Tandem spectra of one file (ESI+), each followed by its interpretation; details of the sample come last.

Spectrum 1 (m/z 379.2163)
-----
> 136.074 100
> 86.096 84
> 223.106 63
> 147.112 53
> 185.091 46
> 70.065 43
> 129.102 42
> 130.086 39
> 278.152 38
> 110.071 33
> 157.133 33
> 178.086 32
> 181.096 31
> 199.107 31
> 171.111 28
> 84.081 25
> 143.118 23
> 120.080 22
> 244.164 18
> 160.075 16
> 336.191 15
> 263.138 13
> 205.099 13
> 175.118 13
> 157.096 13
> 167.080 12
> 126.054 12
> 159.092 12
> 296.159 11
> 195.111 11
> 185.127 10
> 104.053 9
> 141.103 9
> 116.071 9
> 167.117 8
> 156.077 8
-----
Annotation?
Small ions: 157.133 C8H17N2O+, 157.096 C7H13N2O2+, 147.112 C6H15N2O2+, 143.118 C7H15N2O+, 130.086 C6H12NO2+, 129.102 C6H13N2O+, 126.054 C6H8NO2+, 120.080 C8H10N+, 110.071 C5H8N3+, 86.096 C5H12N+, 84.081 C5H10N+, 70.065 C4H8N+. Eluted at 3.0 min.

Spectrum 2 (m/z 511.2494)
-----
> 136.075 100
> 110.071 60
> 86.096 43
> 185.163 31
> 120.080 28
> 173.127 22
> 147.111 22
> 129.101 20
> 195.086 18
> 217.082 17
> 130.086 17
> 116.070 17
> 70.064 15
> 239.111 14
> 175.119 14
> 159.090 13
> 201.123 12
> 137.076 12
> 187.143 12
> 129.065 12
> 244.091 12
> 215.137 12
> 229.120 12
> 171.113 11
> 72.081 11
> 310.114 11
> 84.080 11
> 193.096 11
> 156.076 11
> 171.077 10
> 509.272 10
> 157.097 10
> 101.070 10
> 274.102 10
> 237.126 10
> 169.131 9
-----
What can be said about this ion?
Candidate ion formulas, none certain: C22H35N6O8+ (93% of fragment height). Small ions: 130.086 C6H12NO2+, 129.065 C5H9N2O2+, 120.080 C8H10N+, 116.070 C5H10NO2+, 110.071 C5H8N3+, 101.070 C4H9N2O+, 86.096 C5H12N+, 84.080 C5H10N+, 72.081 C4H10N+, 70.064 C4H8N+. Eluted at 3.0 min.

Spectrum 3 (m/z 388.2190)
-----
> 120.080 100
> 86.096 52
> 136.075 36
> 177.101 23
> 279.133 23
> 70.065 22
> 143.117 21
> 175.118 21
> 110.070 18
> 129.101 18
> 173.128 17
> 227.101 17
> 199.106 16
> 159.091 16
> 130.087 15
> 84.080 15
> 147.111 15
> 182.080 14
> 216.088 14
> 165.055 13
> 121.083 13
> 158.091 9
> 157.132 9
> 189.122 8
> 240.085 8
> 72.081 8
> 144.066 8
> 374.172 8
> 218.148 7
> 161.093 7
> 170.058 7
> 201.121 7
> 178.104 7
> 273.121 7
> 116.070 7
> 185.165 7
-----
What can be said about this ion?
Small ions: 173.128 C8H17N2O2+, 159.091 C10H11N2+, 158.091 C6H12N3O2+, 147.111 C6H15N2O2+, 136.075 C8H10NO+, 129.101 C6H13N2O+, 120.080 C8H10N+, 116.070 C5H10NO2+, 110.070 C5H8N3+, 86.096 C5H12N+, 84.080 C5H10N+, 72.081 C4H10N+, 70.065 C4H8N+. Eluted at 3.0 min.

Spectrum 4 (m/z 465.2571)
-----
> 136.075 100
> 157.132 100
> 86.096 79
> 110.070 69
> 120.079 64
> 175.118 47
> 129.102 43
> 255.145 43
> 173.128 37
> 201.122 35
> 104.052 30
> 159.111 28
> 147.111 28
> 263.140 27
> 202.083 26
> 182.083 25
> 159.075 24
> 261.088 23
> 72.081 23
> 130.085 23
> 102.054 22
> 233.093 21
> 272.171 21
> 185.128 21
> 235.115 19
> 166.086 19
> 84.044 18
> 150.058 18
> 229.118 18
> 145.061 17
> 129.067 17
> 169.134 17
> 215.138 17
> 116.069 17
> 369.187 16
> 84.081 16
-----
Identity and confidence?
Small ions: 166.086 C9H12NO2+, 147.111 C6H15N2O2+, 129.102 C6H13N2O+, 116.069 C5H10NO2+, 110.070 C5H8N3+, 102.054 C4H8NO2+, 86.096 C5H12N+, 84.081 C5H10N+, 84.044 C4H6NO+, 72.081 C4H10N+. Eluted at 3.0 min.

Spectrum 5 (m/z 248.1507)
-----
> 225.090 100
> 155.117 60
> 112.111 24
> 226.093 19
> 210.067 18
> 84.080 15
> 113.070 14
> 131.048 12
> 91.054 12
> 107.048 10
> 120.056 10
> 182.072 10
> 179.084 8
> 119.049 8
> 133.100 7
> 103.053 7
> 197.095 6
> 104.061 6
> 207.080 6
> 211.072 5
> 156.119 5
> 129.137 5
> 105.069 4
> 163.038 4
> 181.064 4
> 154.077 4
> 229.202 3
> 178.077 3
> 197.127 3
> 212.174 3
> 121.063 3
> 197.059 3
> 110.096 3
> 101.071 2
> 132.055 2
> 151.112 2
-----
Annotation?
Small ions: 113.070 C5H9N2O+, 112.111 C7H14N+, 84.080 C5H10N+. Eluted at 3.1 min.

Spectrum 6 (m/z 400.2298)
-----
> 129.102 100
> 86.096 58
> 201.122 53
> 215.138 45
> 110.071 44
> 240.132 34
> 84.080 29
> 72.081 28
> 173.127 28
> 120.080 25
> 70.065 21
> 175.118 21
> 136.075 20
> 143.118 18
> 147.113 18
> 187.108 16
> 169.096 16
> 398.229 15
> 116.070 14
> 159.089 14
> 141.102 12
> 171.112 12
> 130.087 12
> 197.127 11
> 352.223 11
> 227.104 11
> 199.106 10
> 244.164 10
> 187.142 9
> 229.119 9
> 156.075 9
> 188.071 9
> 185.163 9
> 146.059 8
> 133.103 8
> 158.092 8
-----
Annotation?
Small ions: 171.112 C8H15N2O2+, 158.092 C6H12N3O2+, 143.118 C7H15N2O+, 141.102 C7H13N2O+, 129.102 C6H13N2O+, 120.080 C8H10N+, 116.070 C5H10NO2+, 110.071 C5H8N3+, 86.096 C5H12N+, 84.080 C5H10N+, 72.081 C4H10N+, 70.065 C4H8N+. Eluted at 3.1 min.

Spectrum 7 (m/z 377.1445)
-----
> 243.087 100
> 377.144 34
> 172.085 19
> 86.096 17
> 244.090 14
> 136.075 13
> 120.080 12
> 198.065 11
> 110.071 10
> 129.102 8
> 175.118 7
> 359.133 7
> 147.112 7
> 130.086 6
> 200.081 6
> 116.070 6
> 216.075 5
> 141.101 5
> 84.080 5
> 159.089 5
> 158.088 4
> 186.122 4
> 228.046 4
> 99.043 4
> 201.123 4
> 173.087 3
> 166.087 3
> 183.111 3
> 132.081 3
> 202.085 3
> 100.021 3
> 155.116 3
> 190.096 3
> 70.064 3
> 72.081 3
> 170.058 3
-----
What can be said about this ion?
[M+H]+ of C17H20N4O6, probably Riboflavin, Cc1cc2nc3c(=O)[nH]c(=O)nc-3n(CC(O)C(O)C(O)CO)c2cc1C. Class: Pteridines and derivatives. A better scan would help confirm this. Eluted at 3.1 min.
Fragment ions: m/z 84.080 C5H10N+ | m/z 86.096 C5H12N+ | m/z 110.071 C5H8N3+ | m/z 116.070 C5H10NO2+ | m/z 120.080 C8H10N+ | m/z 129.102 C6H13N2O+ | m/z 130.086 C6H12NO2+ | m/z 136.075 C8H10NO+ | m/z 141.101 C7H13N2O+ | m/z 147.112 C6H15N2O2+ | m/z 172.085 C10H10N3+ | m/z 175.118 C6H15N4O2+ | m/z 186.122 C8H16N3O2+ | m/z 198.065 C11H8N3O+ | m/z 200.081 C11H10N3O+ | m/z 216.075 C11H10N3O2+ | m/z 243.087 C12H11N4O2+ from *n1c2nc(=O)[nH]c(=O)c-2nc2cc(C)c(C)cc21 | m/z 359.133 C17H19N4O5+ | m/z 377.144 C17H21N4O6+ precursor
Chance of each structure for C17H20N4O6 [M+H]+: Riboflavin, Cc1cc2nc3c(=O)[nH]c(=O)nc-3n(CC(O)C(O)C(O)CO)c2cc1C: 0.73 | Cc1cc2nc(-c3nnco3)c(=O)n(CC(O)C(O)C(O)CO)c2cc1C: 0.06 | Cc1cc2nc3[nH]c(=O)n(CC(O)C(O)C(O)CO)c(=O)c3nc2cc1C: 0.04 | Cc1cccc2c1nc1c(=O)n(C)c(=O)nc-1n2CC(O)C(O)C(O)CO: 0.03 | none of these: 0.14

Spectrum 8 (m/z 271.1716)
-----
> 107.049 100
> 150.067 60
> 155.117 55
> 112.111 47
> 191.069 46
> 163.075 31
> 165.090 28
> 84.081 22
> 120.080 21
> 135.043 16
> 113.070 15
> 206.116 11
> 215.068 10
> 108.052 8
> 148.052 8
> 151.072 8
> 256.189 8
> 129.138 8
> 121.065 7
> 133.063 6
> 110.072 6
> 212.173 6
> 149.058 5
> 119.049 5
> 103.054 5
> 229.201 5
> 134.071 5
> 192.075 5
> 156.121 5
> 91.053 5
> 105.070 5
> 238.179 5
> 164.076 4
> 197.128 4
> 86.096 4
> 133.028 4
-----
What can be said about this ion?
Small ions: 129.138 C7H17N2+, 112.111 C7H14N+. Eluted at 3.1 min.

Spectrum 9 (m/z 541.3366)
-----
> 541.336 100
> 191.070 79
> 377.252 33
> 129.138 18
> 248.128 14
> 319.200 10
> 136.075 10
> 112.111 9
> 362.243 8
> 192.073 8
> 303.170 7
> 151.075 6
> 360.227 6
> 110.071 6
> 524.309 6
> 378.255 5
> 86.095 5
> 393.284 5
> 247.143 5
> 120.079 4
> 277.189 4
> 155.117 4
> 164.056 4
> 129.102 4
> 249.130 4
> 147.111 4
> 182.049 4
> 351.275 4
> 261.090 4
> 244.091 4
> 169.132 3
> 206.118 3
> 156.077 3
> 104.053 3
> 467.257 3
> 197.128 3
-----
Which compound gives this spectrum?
C30H45N4O5+; most likely C30H44N4O5 as [M+H]+. No structure assigned. Eluted at 3.1 min.
Fragment ions: m/z 86.095 C5H12N+ | m/z 110.071 C5H8N3+ | m/z 112.111 C7H14N+ | m/z 120.079 C8H10N+ | m/z 129.102 C6H13N2O+ | m/z 129.138 C7H17N2+ | m/z 136.075 C8H10NO+ | m/z 147.111 C6H15N2O2+ | m/z 151.075 C9H11O2+ | m/z 155.117 C8H15N2O+ | m/z 169.132 C9H17N2O+ | m/z 191.070 C11H11O3+ | m/z 244.091 C9H14N3O5+ | m/z 247.143 C14H19N2O2+ | m/z 248.128 C14H18NO3+ | m/z 261.090 C18H13O2+ | m/z 277.189 C16H25N2O2+ | m/z 303.170 C17H23N2O3+ | m/z 319.200 C18H27N2O3+ | m/z 360.227 C20H30N3O3+ | m/z 377.252 C20H33N4O3+ | m/z 393.284 C21H37N4O3+ | m/z 524.309 C30H42N3O5+ | m/z 541.336 C30H45N4O5+ precursor

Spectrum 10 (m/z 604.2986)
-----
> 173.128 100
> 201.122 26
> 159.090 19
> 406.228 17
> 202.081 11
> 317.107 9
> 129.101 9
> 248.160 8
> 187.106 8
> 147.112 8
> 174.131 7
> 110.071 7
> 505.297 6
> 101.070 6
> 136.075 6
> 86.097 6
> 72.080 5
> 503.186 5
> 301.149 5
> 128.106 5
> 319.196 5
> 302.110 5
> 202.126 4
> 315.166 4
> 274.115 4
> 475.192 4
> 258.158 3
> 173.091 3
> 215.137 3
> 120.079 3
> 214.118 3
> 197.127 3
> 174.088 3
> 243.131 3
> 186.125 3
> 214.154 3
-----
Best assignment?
Small ions: 173.128 C8H17N2O2+, 159.090 C10H11N2+, 147.112 C6H15N2O2+, 110.071 C5H8N3+, 101.070 C4H9N2O+, 86.097 C5H12N+, 72.080 C4H10N+. Eluted at 3.1 min.

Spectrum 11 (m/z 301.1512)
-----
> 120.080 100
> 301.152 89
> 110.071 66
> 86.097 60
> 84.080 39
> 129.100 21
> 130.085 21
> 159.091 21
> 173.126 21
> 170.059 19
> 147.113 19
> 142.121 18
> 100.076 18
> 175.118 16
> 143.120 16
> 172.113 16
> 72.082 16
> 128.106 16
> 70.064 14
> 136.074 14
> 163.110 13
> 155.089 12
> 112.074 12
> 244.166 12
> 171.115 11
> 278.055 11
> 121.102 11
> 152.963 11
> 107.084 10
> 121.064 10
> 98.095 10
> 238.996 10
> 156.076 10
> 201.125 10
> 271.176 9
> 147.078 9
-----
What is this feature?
Tentatively H-Leu-Phe-OH, CC(C)CC(N)C(=O)NC(Cc1ccccc1)C(=O)O or a related isomer (C15H22N2O3, [M+Na]+). Eluted at 3.2 min.
Fragment ions: m/z 70.064 C4H8N+ | m/z 84.080 C5H10N+ | m/z 86.097 C5H12N+ | m/z 100.076 C5H10NO+ | m/z 107.084 C8H11+ | m/z 120.080 C8H10N+ | m/z 121.064 C8H9O+ | m/z 128.106 C7H14NO+ | m/z 136.074 C8H10NO+ | m/z 159.091 C10H11N2+ | m/z 163.110 C11H15O+ | m/z 201.125 C12H18NaO+ | m/z 301.152 C15H22N2NaO3+ precursor
Chance of each structure for C15H22N2O3 [M+Na]+: H-Leu-Phe-OH, CC(C)CC(N)C(=O)NC(Cc1ccccc1)C(=O)O: 0.47 | H-Ile-Phe, CCC(C)C(N)C(=O)NC(Cc1ccccc1)C(=O)O: 0.07 | H-Phe-Leu-OH, CC(C)CC(NC(=O)C(N)Cc1ccccc1)C(=O)O: 0.03 | none of these: 0.43

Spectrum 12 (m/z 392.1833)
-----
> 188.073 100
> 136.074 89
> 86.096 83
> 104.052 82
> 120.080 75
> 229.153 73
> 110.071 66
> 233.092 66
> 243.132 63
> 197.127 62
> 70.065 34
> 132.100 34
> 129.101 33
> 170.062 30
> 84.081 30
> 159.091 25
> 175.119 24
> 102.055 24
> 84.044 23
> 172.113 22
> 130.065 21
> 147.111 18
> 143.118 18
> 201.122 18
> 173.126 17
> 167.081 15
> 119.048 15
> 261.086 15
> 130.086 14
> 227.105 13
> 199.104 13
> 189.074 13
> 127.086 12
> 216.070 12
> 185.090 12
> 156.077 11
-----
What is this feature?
C16H30N3O6S+; most likely C16H29N3O6S as [M+H]+. No structure assigned. Eluted at 3.2 min.
Fragment ions: m/z 70.065 C4H8N+ | m/z 84.044 C4H6NO+ | m/z 84.081 C5H10N+ | m/z 86.096 C5H12N+ | m/z 102.055 C4H8NO2+ | m/z 104.052 C4H10NS+ | m/z 110.071 C5H8N3+ | m/z 119.048 C8H7O+ | m/z 120.080 C8H10N+ | m/z 127.086 C6H11N2O+ | m/z 129.101 C6H13N2O+ | m/z 130.065 C9H8N+ | m/z 130.086 C6H12NO2+ | m/z 136.074 C8H10NO+ | m/z 143.118 C7H15N2O+ | m/z 147.111 C6H15N2O2+ | m/z 159.091 C10H11N2+ | m/z 167.081 C8H11N2O2+ | m/z 170.062 C8H12NOS+ | m/z 185.090 C8H13N2O3+ | m/z 188.073 C8H14NO2S+ | m/z 197.127 C10H17N2O2+ | m/z 201.122 C9H17N2O3+ | m/z 229.153 C11H21N2O3+ | m/z 243.132 C11H19N2O4+

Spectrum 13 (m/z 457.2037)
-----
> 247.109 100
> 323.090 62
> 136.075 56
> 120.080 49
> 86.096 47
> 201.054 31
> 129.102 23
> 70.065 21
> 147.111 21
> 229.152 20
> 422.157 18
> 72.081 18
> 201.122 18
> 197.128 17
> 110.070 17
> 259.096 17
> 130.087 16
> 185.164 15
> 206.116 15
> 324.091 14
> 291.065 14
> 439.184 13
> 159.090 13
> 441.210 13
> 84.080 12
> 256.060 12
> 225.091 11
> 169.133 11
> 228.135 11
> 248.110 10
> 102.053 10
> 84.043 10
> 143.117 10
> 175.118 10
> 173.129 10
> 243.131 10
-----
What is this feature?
Small ions: 169.133 C9H17N2O+, 159.090 C10H11N2+, 147.111 C6H15N2O2+, 143.117 C7H15N2O+, 136.075 C8H10NO+, 129.102 C6H13N2O+, 120.080 C8H10N+, 110.070 C5H8N3+, 86.096 C5H12N+, 84.080 C5H10N+, 84.043 C4H6NO+, 72.081 C4H10N+, 70.065 C4H8N+. Eluted at 3.2 min.

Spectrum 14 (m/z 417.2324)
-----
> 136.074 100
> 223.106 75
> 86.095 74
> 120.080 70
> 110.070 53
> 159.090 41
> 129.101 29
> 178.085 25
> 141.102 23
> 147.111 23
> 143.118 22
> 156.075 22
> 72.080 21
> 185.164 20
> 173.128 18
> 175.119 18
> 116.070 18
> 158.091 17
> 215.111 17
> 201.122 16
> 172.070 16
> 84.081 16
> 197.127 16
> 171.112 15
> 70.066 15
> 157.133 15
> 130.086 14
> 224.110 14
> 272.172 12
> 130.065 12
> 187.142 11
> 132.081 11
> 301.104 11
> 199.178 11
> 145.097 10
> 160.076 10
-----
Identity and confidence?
Small ions: 173.128 C8H17N2O2+, 172.070 C6H10N3O3+, 171.112 C8H15N2O2+, 158.091 C6H12N3O2+, 157.133 C8H17N2O+, 145.097 C6H13N2O2+, 143.118 C7H15N2O+, 141.102 C7H13N2O+, 130.086 C6H12NO2+, 130.065 C9H8N+, 120.080 C8H10N+, 116.070 C5H10NO2+, 110.070 C5H8N3+, 86.095 C5H12N+, 84.081 C5H10N+, 72.080 C4H10N+, 70.066 C4H8N+. Eluted at 3.2 min.

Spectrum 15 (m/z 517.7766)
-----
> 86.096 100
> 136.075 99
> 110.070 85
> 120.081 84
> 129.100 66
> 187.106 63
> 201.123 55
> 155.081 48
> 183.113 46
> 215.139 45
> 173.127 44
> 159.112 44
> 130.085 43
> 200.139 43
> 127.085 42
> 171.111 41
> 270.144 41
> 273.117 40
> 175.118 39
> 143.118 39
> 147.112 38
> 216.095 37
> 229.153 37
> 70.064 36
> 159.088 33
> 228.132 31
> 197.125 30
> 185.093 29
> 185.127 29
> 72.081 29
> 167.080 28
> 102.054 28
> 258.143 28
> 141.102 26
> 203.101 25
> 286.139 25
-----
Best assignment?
Small ions: 159.112 C7H15N2O2+, 147.112 C6H15N2O2+, 141.102 C7H13N2O+, 136.075 C8H10NO+, 110.070 C5H8N3+, 102.054 C4H8NO2+, 86.096 C5H12N+, 72.081 C4H10N+, 70.064 C4H8N+. Eluted at 3.2 min.

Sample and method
Source: Mus musculus
Instrument: maXis
Preparation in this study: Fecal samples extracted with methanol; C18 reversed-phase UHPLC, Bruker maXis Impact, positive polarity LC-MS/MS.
Extract: methanol
Material: feces
Method: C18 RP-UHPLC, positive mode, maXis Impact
Dataset: SEED Mouse Fecal
MassIVE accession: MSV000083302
